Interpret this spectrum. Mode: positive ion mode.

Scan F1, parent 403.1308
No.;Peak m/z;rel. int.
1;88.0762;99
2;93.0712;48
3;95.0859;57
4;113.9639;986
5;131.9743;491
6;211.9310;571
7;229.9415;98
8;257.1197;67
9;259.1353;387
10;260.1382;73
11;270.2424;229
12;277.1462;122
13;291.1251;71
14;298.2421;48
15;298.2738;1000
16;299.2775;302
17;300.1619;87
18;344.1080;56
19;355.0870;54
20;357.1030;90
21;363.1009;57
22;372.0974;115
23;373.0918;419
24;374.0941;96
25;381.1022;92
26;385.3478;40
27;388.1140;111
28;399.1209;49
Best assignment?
Small ions: 95.0859 C7H11+, 88.0762 C4H10NO+. tR 291 s.

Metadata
Organism or sample type: Homo sapiens
Mass spectrometer: Q Exactive
Preparation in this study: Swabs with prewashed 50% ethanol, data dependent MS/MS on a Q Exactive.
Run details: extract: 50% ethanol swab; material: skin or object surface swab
Project: MS Group 4 Person 4.1 through 4.4
